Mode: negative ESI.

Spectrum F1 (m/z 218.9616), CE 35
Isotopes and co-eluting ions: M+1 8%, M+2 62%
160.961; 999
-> Ion formula C8H5Cl2O3-; adduct and structure open. Much of the strong signal is not assigned to this ion. RT = 45.9 min

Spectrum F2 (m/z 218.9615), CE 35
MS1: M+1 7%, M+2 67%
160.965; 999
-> Best ion formula, uncertain: C8H5Cl2O3-. Much of the strong signal is not assigned to this ion. RT = 46.2 min

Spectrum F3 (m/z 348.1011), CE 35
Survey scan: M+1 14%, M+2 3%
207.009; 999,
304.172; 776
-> Tentatively Ampicillin, CC1(C)SC2C(NC(=O)C(N)c3ccccc3)C(=O)N2C1C(=O)O or a related isomer (C16H19N3O4S, [M-H]-). A better scan would help confirm this. (p = 0.54). RT = 46.1 min.
Structure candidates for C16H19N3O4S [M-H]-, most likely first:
Ampicillin, CC1(C)SC2C(NC(=O)C(N)c3ccccc3)C(=O)N2C1C(=O)O, p=0.54
Penicillin T, CC1(C)SC2C(NC(=O)Cc3ccc(N)cc3)C(=O)N2C1C(=O)O, p=0.04
other, p=0.42

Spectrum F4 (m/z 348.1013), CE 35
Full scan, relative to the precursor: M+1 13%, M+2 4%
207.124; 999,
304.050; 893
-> Best ion formula, uncertain: C16H18N3O4S-. A better scan would help confirm this. Much of the strong signal is not assigned to this ion. RT = 46.0 min

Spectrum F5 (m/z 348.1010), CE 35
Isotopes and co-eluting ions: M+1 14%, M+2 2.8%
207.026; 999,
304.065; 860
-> Tentatively Ampicillin, CC1(C)SC2C(NC(=O)C(N)c3ccccc3)C(=O)N2C1C(=O)O or a related isomer (C16H19N3O4S, [M-H]-). A better scan would help confirm this. (p = 0.54). RT = 46.0 min.
Structure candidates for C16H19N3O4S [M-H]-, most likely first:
Ampicillin, CC1(C)SC2C(NC(=O)C(N)c3ccccc3)C(=O)N2C1C(=O)O, p=0.54
Penicillin T, CC1(C)SC2C(NC(=O)Cc3ccc(N)cc3)C(=O)N2C1C(=O)O, p=0.04
other, p=0.42

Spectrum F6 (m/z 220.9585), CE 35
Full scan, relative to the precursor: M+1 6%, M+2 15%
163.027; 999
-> Best ion formula, uncertain: C8H5Cl2O3-. What was isolated is the M+2 isotope of that ion. RT = 45.9 min

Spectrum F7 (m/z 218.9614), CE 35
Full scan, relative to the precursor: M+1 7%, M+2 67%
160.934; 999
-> Ion formula C8H5Cl2O3-; adduct and structure open. A better scan would help confirm this. Much of the strong signal is not assigned to this ion. RT = 46.0 min

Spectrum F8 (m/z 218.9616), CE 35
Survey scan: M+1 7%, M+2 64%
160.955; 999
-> Best ion formula, uncertain: C8H5Cl2O3-. (p = 0.79). RT = 45.9 min

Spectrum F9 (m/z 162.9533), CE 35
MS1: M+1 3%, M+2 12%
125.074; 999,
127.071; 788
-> Best ion formula, uncertain: C6H3Cl2O-. What was isolated is the M+2 isotope of that ion. RT = 46.0 min

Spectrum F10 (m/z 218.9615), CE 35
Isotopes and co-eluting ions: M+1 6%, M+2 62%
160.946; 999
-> Best ion formula, uncertain: C8H5Cl2O3-. A better scan would help confirm this. Much of the strong signal is not assigned to this ion. RT = 45.9 min

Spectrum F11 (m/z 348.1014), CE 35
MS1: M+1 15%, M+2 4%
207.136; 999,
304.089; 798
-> Best ion formula, uncertain: C16H18N3O4S-. A better scan would help confirm this. RT = 46.1 min

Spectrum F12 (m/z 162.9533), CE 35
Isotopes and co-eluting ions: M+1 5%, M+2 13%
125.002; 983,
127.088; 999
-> Best ion formula, uncertain: C6H3Cl2O-. What was isolated is the M+2 isotope of that ion. RT = 45.9 min

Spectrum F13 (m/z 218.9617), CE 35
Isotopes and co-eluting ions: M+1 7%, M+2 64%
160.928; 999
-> Ion formula C8H5Cl2O3-; adduct and structure open. A better scan would help confirm this. Much of the strong signal is not assigned to this ion. RT = 46.1 min

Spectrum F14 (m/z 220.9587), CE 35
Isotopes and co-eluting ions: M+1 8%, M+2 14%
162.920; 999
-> Best ion formula, uncertain: C8H5Cl2O3-. What was isolated is the M+2 isotope of that ion. RT = 46.1 min

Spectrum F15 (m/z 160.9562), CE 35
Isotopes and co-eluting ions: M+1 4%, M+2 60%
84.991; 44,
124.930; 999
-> Likely inorganic or metal-containing ion. (p = 0.80). RT = 46.0 min

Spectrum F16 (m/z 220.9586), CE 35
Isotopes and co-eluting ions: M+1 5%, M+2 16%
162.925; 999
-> Best ion formula, uncertain: C8H5Cl2O3-. What was isolated is the M+2 isotope of that ion. RT = 45.9 min

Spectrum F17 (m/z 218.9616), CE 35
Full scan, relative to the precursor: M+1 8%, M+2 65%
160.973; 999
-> Best ion formula, uncertain: C8H5Cl2O3-. A better scan would help confirm this. Much of the strong signal is not assigned to this ion. RT = 46.1 min

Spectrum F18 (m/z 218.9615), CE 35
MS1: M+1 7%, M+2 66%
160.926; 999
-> Best ion formula, uncertain: C8H5Cl2O3-. A better scan would help confirm this. Much of the strong signal is not assigned to this ion. RT = 46.0 min

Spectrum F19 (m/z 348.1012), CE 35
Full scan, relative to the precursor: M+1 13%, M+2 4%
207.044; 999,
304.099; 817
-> Tentatively Ampicillin, CC1(C)SC2C(NC(=O)C(N)c3ccccc3)C(=O)N2C1C(=O)O or a related isomer (C16H19N3O4S, [M-H]-). A better scan would help confirm this. (p = 0.54). RT = 46.0 min.
Structure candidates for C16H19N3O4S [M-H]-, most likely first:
Ampicillin, CC1(C)SC2C(NC(=O)C(N)c3ccccc3)C(=O)N2C1C(=O)O, p=0.54
Penicillin T, CC1(C)SC2C(NC(=O)Cc3ccc(N)cc3)C(=O)N2C1C(=O)O, p=0.04
other, p=0.42

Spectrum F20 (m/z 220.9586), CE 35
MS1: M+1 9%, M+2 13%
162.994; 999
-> Best ion formula, uncertain: C8H5Cl2O3-. What was isolated is the M+2 isotope of that ion. RT = 46.0 min

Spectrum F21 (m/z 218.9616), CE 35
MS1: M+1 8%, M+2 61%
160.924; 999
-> Ion formula C8H5Cl2O3-; adduct and structure open. A better scan would help confirm this. Much of the strong signal is not assigned to this ion. RT = 46.4 min

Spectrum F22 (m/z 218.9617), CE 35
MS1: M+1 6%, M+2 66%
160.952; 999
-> Ion formula C8H5Cl2O3-; adduct and structure open. Much of the strong signal is not assigned to this ion. RT = 46.2 min

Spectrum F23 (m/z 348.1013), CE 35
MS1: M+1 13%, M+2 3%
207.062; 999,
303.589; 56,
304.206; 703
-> Best ion formula, uncertain: C16H18N3O4S-. A better scan would help confirm this. Much of the strong signal is not assigned to this ion. RT = 46.1 min

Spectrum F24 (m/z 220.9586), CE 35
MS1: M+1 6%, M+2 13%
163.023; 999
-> Best ion formula, uncertain: C8H5Cl2O3-. What was isolated is the M+2 isotope of that ion. RT = 46.0 min

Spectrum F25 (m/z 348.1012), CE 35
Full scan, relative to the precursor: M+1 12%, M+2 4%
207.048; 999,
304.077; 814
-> Tentatively Ampicillin, CC1(C)SC2C(NC(=O)C(N)c3ccccc3)C(=O)N2C1C(=O)O or a related isomer (C16H19N3O4S, [M-H]-). A better scan would help confirm this. (p = 0.68). RT = 46.0 min.
Structure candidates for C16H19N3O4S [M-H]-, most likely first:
Ampicillin, CC1(C)SC2C(NC(=O)C(N)c3ccccc3)C(=O)N2C1C(=O)O, p=0.68
Penicillin T, CC1(C)SC2C(NC(=O)Cc3ccc(N)cc3)C(=O)N2C1C(=O)O, p=0.03
other, p=0.29

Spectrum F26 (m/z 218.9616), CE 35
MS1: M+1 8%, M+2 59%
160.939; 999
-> Best ion formula, uncertain: C8H5Cl2O3-. Much of the strong signal is not assigned to this ion. RT = 46.0 min

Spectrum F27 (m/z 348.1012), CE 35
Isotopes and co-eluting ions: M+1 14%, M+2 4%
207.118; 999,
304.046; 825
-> Best ion formula, uncertain: C16H18N3O4S-. A better scan would help confirm this. Much of the strong signal is not assigned to this ion. RT = 45.9 min

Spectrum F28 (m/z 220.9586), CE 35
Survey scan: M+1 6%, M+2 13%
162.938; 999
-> Ion formula C8H5Cl2O3-; adduct and structure open. What was isolated is the M+2 isotope of that ion. RT = 45.9 min

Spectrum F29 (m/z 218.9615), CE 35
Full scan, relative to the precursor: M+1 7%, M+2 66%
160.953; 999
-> Ion formula C8H5Cl2O3-; adduct and structure open. A better scan would help confirm this. Much of the strong signal is not assigned to this ion. RT = 45.9 min

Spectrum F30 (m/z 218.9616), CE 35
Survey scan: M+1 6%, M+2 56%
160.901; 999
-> Best ion formula, uncertain: C8H5Cl2O3-. A better scan would help confirm this. Much of the strong signal is not assigned to this ion. RT = 46.2 min

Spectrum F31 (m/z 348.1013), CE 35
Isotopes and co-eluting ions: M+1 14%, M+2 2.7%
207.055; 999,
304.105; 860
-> Likely Ampicillin, CC1(C)SC2C(NC(=O)C(N)c3ccccc3)C(=O)N2C1C(=O)O or a close isomer (C16H19N3O4S, [M-H]-). (p = 0.73). RT = 45.9 min.
Structure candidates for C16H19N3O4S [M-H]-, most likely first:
Ampicillin, CC1(C)SC2C(NC(=O)C(N)c3ccccc3)C(=O)N2C1C(=O)O, p=0.73
Penicillin T, CC1(C)SC2C(NC(=O)Cc3ccc(N)cc3)C(=O)N2C1C(=O)O, p=0.04
other, p=0.23

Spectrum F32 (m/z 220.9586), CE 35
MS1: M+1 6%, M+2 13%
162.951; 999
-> Ion formula C8H5Cl2O3-; adduct and structure open. What was isolated is the M+2 isotope of that ion. RT = 46.0 min

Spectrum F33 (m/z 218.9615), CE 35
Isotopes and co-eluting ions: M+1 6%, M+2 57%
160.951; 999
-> Ion formula C8H5Cl2O3-; adduct and structure open. A better scan would help confirm this. Much of the strong signal is not assigned to this ion. RT = 46.1 min

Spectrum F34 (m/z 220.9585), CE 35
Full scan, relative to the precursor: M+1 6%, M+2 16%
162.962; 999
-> Ion formula C8H5Cl2O3-; adduct and structure open. What was isolated is the M+2 isotope of that ion. RT = 46.1 min

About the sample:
Listed for the study as a whole: Jatropha curcas, blank sample
Acquired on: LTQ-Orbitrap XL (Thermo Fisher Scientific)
This injection: isolate: KDRI2022_SE15_JC0002; dev stage: stage 2; tissue: fruit; organism: Jatropha curcas
Project: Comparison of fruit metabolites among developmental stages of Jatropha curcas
